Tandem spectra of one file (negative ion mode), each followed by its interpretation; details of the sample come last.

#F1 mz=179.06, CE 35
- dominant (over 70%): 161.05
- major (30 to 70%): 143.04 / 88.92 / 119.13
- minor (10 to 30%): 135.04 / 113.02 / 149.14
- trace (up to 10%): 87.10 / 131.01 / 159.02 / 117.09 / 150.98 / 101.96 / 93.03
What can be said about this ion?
Ion formula probably C6H11O6-. Another ion of the same compound would help confirm this. Retention time: 1785 s.

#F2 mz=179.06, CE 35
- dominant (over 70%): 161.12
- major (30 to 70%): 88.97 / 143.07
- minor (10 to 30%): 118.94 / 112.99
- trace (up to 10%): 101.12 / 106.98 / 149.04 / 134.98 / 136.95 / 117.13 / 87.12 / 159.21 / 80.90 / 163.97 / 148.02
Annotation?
Ion formula probably C6H11O6-. Another ion of the same compound would help confirm this. Retention time: 2342 s.

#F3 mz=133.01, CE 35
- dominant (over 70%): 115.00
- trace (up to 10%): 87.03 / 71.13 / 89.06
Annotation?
Ion formula probably C4H5O5-. A better scan would help confirm this. Retention time: 499 s.
Candidates for C4H6O5 [M-H]-, with the chance of each: Malic acid, O=C(O)CC(O)C(=O)O: 0.29 | 2,4,4-trihydroxybut-3-enoic acid, O=C(O)C(O)C=C(O)O: 0.06 | not listed: 0.65

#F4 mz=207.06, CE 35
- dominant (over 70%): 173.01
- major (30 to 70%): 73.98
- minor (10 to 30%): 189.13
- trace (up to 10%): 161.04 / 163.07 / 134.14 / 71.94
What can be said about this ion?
Ion formula probably C10H11N2OS-. May be an in-source fragment. Retention time: 2614 s.

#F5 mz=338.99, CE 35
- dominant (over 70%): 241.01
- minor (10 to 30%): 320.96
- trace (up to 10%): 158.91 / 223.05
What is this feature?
Ion formula probably C6H13O12P2-. A better scan would help confirm this. Retention time: 316 s.

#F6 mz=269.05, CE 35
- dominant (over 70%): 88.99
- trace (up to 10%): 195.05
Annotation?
Ion formula probably C8H13O10-. Retention time: 370 s.

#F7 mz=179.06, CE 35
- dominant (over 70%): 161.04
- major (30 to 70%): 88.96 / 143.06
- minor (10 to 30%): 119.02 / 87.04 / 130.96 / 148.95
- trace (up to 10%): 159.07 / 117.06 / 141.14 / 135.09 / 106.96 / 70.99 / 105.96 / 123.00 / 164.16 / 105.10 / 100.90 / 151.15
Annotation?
Ion formula probably C6H11O6-. A better scan would help confirm this. Retention time: 1993 s.

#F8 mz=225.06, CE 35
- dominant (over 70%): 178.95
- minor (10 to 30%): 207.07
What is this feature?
Ion formula probably C7H13O8-. A better scan would help confirm this. Retention time: 2295 s.

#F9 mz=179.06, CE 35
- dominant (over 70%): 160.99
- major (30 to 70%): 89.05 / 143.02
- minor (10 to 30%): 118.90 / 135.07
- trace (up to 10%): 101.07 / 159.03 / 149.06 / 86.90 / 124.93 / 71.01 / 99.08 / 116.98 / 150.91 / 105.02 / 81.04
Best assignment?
Ion formula probably C6H11O6-. A better scan would help confirm this. Retention time: 1245 s.

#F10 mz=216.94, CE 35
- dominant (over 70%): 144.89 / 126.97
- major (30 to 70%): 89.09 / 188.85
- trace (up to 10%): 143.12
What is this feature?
Reads as inorganic or metal-containing ion. Retention time: 347 s.

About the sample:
Listed for the study as a whole: Jatropha curcas, blank sample
Instrument: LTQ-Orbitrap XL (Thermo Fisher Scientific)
This injection: isolate: KDRI2022_SE15_JC0004; tissue: fruit; organism: Jatropha curcas
Study: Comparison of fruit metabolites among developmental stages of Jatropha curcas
